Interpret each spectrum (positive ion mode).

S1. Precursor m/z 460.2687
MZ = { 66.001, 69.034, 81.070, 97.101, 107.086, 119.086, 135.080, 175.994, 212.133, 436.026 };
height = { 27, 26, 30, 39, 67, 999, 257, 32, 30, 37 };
Fragments with one fitting formula: 135.080 C9H11O+, 119.086 C9H11+, 107.086 C8H11+. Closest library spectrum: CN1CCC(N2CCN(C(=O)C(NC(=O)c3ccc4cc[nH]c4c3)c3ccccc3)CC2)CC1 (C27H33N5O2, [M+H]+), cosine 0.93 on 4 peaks; too weak to name it. Elutes at 5.4 min.

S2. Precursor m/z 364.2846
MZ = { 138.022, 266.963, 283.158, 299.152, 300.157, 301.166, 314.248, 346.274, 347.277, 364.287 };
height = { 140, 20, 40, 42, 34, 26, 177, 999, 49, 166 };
Tentative composition C22H38NO3+. This scan alone may not settle the call. Elutes at 5.7 min.
Peak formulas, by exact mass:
m/z 364.287 precursor
m/z 346.274 C22H36NO2+ (H2O lost)
m/z 314.248 C21H32NO+ (CH6O2 lost)

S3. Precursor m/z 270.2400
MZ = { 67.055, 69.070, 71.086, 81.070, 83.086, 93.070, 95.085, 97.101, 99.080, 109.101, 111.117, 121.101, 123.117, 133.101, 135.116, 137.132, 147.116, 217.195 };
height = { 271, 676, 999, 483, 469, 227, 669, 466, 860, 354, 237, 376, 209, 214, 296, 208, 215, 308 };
Fragments with one fitting formula: 69.070 C5H9+, 67.055 C5H7+. Elutes at 5.7 min.

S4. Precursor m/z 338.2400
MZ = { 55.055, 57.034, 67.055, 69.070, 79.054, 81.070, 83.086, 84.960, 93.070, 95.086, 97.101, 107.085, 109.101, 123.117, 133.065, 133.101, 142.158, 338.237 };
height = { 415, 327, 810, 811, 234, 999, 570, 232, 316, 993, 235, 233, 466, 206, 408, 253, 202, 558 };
Fragments with one fitting formula: 142.158 C9H20N+, 133.101 C10H13+, 123.117 C9H15+, 109.101 C8H13+, 107.085 C8H11+, 97.101 C7H13+, 95.086 C7H11+, 93.070 C7H9+, 83.086 C6H11+, 81.070 C6H9+, 79.054 C6H7+, 69.070 C5H9+, 67.055 C5H7+, 57.034 C3H5O+, 55.055 C4H7+. Elutes at 5.8 min.

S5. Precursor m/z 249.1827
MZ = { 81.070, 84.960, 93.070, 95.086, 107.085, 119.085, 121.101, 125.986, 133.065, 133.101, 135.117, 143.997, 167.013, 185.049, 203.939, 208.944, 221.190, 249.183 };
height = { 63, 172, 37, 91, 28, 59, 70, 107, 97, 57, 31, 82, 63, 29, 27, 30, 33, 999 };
Composition C14H26NaO2+; not identified further. This ion alone may not settle the call. Elutes at 5.8 min.

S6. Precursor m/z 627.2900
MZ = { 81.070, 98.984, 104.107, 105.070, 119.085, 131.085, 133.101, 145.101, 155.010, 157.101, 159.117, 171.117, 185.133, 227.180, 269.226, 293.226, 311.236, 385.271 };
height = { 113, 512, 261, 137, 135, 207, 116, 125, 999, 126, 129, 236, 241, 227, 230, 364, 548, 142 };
Fragments with one fitting formula: 171.117 C13H15+, 159.117 C12H15+, 157.101 C12H13+, 145.101 C11H13+, 133.101 C10H13+, 131.085 C10H11+, 119.085 C9H11+, 105.070 C8H9+, 104.107 C5H14NO+, 81.070 C6H9+. Often a marker: 104.107 (choline); isomers are possible. Elutes at 5.9 min.

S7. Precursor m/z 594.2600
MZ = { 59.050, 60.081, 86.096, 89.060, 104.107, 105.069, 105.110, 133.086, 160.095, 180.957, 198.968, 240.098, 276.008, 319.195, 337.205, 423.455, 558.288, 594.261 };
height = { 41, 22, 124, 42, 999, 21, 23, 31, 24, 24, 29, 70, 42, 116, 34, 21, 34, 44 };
Fragments with one fitting formula: 104.107 C5H14NO+, 86.096 C5H12N+. Often a marker: 104.107 (choline); isomers are possible. Elutes at 6.0 min.

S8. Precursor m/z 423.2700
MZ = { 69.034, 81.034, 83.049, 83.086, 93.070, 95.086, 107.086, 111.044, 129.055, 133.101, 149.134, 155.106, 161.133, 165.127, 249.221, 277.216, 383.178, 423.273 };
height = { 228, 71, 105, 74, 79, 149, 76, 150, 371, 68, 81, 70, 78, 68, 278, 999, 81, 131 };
Fragments with one fitting formula: 161.133 C12H17+, 155.106 C9H15O2+, 133.101 C10H13+, 129.055 C6H9O3+, 107.086 C8H11+, 95.086 C7H11+, 93.070 C7H9+, 83.086 C6H11+, 83.049 C5H7O+, 81.034 C5H5O+, 69.034 C4H5O+. Candidate ion formulas, none certain: C19H39N2O8+ 0.30. Elutes at 6.0 min.

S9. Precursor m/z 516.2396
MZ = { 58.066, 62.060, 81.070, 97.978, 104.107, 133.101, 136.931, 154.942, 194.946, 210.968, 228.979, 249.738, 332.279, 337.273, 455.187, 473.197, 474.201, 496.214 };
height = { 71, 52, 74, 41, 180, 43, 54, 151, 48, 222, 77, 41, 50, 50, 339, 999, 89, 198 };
Fragments with one fitting formula: 104.107 C5H14NO+, 81.070 C6H9+, 62.060 C2H8NO+, 58.066 C3H8N+. Often a marker: 104.107 (choline); isomers are possible. Elutes at 6.0 min.

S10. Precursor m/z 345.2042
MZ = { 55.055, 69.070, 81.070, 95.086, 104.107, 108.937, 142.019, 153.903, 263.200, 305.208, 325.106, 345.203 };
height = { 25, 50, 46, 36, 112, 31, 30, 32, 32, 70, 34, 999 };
Tentative composition C19H30NaO4+. Elutes at 6.4 min.
Candidates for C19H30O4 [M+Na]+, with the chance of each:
decylubiquinone, CCCCCCCCCCC1=C(C)C(=O)C(OC)=C(OC)C1=O 0.32
Rapanone, CCCCCCCCCCCCCC1=C(O)C(=O)C=C(O)C1=O 0.03
none of these 0.65
Peak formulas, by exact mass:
m/z 345.203 precursor
m/z 263.200 C17H27O2+ (C2H3NaO2 lost)
m/z 95.086 C7H11+
m/z 81.070 C6H9+
m/z 69.070 C5H9+
m/z 55.055 C4H7+

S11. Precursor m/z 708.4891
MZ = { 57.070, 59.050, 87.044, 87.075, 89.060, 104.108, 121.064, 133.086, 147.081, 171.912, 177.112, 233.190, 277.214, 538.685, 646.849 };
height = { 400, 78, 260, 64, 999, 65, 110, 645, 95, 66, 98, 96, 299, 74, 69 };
Likely Octoxynol-11, CC(C)(C)CC(C)(C)c1ccc(OCCOCCOCCOCCOCCOCCOCCOCCOCCOCCOCCO)cc1 (C36H66O12, [M+NH4]+). Elutes at 6.5 min.
Candidates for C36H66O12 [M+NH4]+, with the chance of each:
Octoxynol-11, CC(C)(C)CC(C)(C)c1ccc(OCCOCCOCCOCCOCCOCCOCCOCCOCCOCCOCCO)cc1 0.74
CCCCCCCCc1ccc(OCCOCCOCCOCCOCCOCCOCCOCCOCCOCCOCCO)cc1 0.03
none of these 0.23
Peak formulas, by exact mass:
m/z 233.190 C16H25O+ from *CCOc1ccc(C(C)(C)CC(C)(C)C)cc1
m/z 177.112 C8H17O4+ from *CCOCCOCCOCCO
m/z 147.081 C10H11O+
m/z 133.086 C6H13O3+ from *CCOCCOCCO
m/z 121.064 C8H9O+
m/z 89.060 C4H9O2+ from *CCOCCO
m/z 87.044 C4H7O2+
m/z 59.050 C3H7O+
m/z 57.070 C4H9+ from *C(C)(C)C

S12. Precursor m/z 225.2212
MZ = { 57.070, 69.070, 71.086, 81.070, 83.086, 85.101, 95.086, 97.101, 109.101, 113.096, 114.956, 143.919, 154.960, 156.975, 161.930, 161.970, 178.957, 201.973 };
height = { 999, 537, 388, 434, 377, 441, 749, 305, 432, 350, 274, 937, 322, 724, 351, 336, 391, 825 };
Composition C15H29O+; not identified further. Much of the strong signal is not assigned to this ion. Elutes at 6.5 min.

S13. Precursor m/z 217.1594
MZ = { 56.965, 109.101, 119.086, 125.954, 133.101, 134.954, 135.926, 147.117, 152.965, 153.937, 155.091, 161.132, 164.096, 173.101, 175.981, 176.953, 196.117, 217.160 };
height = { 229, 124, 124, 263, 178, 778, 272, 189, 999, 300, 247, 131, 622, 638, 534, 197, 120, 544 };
Composition C15H21O+; not identified further. Possibly formed in the source. Much of the strong signal is not assigned to this ion. Elutes at 6.6 min.

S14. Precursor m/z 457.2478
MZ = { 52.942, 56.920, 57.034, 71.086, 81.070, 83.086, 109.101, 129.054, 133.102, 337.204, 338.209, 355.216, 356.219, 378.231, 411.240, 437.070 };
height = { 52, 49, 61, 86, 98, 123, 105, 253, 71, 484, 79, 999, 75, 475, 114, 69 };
Fragments with one fitting formula: 133.102 C10H13+, 109.101 C8H13+, 83.086 C6H11+, 81.070 C6H9+, 71.086 C5H11+, 57.034 C3H5O+. Candidate ion formulas, none certain: C21H37N4O5S+ 0.19. Elutes at 6.7 min.

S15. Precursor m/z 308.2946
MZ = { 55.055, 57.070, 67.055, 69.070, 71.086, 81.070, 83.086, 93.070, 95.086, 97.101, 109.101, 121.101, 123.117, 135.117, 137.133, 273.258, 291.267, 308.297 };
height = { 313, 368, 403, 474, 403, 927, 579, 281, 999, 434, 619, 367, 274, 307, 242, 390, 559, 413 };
Likely formula C20H37NO ([M+H]+, ion C20H38NO+). Elutes at 6.7 min.
Peak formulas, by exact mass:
m/z 308.297 precursor
m/z 273.258 C20H33+ (H2O + NH3 lost)
m/z 137.133 C10H17+ (C10H21NO lost)
m/z 135.117 C10H15+ (C10H23NO lost)
m/z 123.117 C9H15+ (C11H23NO lost)
m/z 121.101 C9H13+ (C11H25NO lost)
m/z 109.101 C8H13+ (C12H25NO lost)
m/z 97.101 C7H13+
m/z 95.086 C7H11+
m/z 93.070 C7H9+
m/z 83.086 C6H11+
m/z 81.070 C6H9+
m/z 71.086 C5H11+
m/z 69.070 C5H9+
m/z 67.055 C5H7+
m/z 57.070 C4H9+
m/z 55.055 C4H7+

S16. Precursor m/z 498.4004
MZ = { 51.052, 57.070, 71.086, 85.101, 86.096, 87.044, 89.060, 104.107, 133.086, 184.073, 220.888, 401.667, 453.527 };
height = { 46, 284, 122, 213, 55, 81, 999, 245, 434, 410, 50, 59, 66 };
Fragments with one fitting formula: 133.086 C6H13O3+, 104.107 C5H14NO+, 89.060 C4H9O2+, 87.044 C4H7O2+, 86.096 C5H12N+, 85.101 C6H13+, 71.086 C5H11+, 57.070 C4H9+. Often a marker: 133.086 (polyethylene glycol unit), 104.107 (choline), 89.060 (polyethylene glycol unit); isomers are possible. Elutes at 6.8 min.

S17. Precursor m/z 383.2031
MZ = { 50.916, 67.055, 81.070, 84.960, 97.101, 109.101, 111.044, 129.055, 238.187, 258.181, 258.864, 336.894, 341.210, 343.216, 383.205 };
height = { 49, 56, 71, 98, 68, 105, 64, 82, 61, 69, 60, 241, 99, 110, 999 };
Fragments with one fitting formula: 129.055 C6H9O3+, 111.044 C6H7O2+, 109.101 C8H13+, 97.101 C7H13+, 81.070 C6H9+, 67.055 C5H7+. Elutes at 6.8 min.

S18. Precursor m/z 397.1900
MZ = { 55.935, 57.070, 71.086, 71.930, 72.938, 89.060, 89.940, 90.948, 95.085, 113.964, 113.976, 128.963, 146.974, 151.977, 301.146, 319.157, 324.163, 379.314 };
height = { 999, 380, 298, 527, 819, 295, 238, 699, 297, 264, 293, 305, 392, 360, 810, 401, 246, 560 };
Probably not a sample metabolite as such: iron adduct ion, FeC17H33N4O3+. Elutes at 7.0 min.

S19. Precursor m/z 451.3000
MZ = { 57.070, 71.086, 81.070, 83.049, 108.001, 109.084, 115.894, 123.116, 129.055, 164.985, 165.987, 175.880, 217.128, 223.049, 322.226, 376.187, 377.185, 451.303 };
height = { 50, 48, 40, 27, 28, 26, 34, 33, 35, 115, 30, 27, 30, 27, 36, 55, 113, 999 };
Fragments with one fitting formula: 129.055 C6H9O3+, 83.049 C5H7O+, 81.070 C6H9+, 71.086 C5H11+, 57.070 C4H9+. Elutes at 7.0 min.

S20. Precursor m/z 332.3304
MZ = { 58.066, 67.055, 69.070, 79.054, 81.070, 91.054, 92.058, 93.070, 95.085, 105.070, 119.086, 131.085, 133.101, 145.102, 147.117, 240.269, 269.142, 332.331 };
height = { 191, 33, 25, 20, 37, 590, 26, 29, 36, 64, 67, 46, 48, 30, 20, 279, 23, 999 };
[M]+ of C23H42N; a weak lead is Benzyl-dimethyl-tetradecylammonium, CCCCCCCCCCCCCC[N+](C)(C)Cc1ccccc1 or something close to it. Elutes at 7.1 min.
Candidates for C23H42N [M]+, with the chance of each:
Benzyl-dimethyl-tetradecylammonium, CCCCCCCCCCCCCC[N+](C)(C)Cc1ccccc1 0.54
none of these 0.46
Peak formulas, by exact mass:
m/z 332.331 precursor
m/z 240.269 C16H34N+ (C7H8 lost)
m/z 145.102 C11H13+ (C12H29N lost)
m/z 133.101 C10H13+ (C13H29N lost)
m/z 131.085 C10H11+
m/z 119.086 C9H11+
m/z 105.070 C8H9+
m/z 95.085 C7H11+
m/z 93.070 C7H9+
m/z 91.054 C7H7+
m/z 81.070 C6H9+
m/z 69.070 C5H9+
m/z 67.055 C5H7+
m/z 58.066 C3H8N+

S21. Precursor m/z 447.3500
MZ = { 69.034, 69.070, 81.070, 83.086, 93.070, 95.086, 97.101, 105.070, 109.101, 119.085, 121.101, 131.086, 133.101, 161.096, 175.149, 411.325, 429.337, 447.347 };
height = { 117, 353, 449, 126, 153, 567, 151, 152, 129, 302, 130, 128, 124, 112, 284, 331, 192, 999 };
Candidate ion formulas, none certain: C25H51O4S+ 0.73. If right, neutral C25H50O4S, [M+H]+. Under C25H51O4S+: main product ions: 175.149 C13H19+, 161.096 C11H13O+, 133.101 C10H13+, 131.086 C10H11+, 121.101 C9H13+, 119.085 C9H11+, 109.101 C8H13+, 105.070 C8H9+, 97.101 C7H13+, 95.086 C7H11+, 93.070 C7H9+, 83.086 C6H11+, 81.070 C6H9+, 69.070 C5H9+, 69.034 C4H5O+. Elutes at 7.1 min.

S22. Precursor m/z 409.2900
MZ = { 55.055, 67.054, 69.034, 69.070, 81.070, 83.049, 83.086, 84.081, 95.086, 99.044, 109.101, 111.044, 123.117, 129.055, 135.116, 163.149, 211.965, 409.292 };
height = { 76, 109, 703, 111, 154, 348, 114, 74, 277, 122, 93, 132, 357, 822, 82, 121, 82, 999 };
Fragments with one fitting formula: 129.055 C6H9O3+, 123.117 C9H15+, 109.101 C8H13+, 99.044 C5H7O2+, 95.086 C7H11+, 84.081 C5H10N+, 83.086 C6H11+, 83.049 C5H7O+, 81.070 C6H9+, 69.070 C5H9+, 69.034 C4H5O+, 67.054 C5H7+, 55.055 C4H7+. Candidate ion formulas, none certain: C21H46O3PS+ 0.40. Elutes at 7.1 min.

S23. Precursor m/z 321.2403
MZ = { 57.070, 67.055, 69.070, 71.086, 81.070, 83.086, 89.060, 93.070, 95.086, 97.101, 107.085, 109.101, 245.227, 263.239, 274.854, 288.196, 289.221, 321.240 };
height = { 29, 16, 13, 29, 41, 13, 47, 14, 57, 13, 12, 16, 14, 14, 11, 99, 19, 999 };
Likely formula C18H34O3 ([M+Na]+, ion C18H34NaO3+). Likely class: Fatty Acyls. This ion alone may not settle the call. Elutes at 7.2 min.
Peak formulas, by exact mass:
m/z 321.240 precursor
m/z 245.227 C18H29+ (H5NaO3 lost)
m/z 109.101 C8H13+
m/z 107.085 C8H11+
m/z 97.101 C7H13+
m/z 95.086 C7H11+
m/z 93.070 C7H9+
m/z 83.086 C6H11+
m/z 81.070 C6H9+
m/z 71.086 C5H11+
m/z 69.070 C5H9+
m/z 67.055 C5H7+
m/z 57.070 C4H9+

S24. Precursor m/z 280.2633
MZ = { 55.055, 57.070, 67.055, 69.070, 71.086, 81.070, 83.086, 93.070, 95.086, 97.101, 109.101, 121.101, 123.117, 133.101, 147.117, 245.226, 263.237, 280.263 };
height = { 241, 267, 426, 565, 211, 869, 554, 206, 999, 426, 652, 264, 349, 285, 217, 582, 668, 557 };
Composition C18H34NO+; not identified further. Elutes at 7.3 min.
Peak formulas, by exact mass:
m/z 280.263 precursor
m/z 263.237 C18H31O+ (NH3 lost)
m/z 245.226 C18H29+ (H2O + NH3 lost)
m/z 147.117 C11H15+ (C7H19NO lost)
m/z 133.101 C10H13+ (C8H21NO lost)
m/z 123.117 C9H15+ (C9H19NO lost)
m/z 121.101 C9H13+ (C9H21NO lost)
m/z 109.101 C8H13+ (C10H21NO lost)
m/z 97.101 C7H13+ (C11H21NO lost)
m/z 95.086 C7H11+ (C11H23NO lost)
m/z 93.070 C7H9+ (C11H25NO lost)
m/z 83.086 C6H11+ (C12H23NO lost)
m/z 81.070 C6H9+ (C12H25NO lost)
m/z 71.086 C5H11+
m/z 69.070 C5H9+
m/z 67.055 C5H7+
m/z 57.070 C4H9+
m/z 55.055 C4H7+

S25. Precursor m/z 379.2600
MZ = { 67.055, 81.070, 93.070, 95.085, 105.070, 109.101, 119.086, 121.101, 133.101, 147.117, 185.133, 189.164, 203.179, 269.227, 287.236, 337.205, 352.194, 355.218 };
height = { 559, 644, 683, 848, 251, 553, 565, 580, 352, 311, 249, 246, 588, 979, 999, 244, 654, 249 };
Fragments with one fitting formula: 147.117 C11H15+, 133.101 C10H13+, 121.101 C9H13+, 119.086 C9H11+, 109.101 C8H13+, 105.070 C8H9+, 95.085 C7H11+, 93.070 C7H9+, 81.070 C6H9+, 67.055 C5H7+. Candidate ion formulas, none certain: C21H35N2O4+ 0.18. Elutes at 7.4 min.

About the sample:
Sample origin: Mus musculus
MS platform: Q Exactive
Study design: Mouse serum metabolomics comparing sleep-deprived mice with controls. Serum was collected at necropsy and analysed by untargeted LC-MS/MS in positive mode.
Extract: methanol-water (4:1)
Method: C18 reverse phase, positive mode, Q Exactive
Material: serum
Strain: C57BL/6N
Treatment: sleep deprivation
Study: ONR Primary - plasma
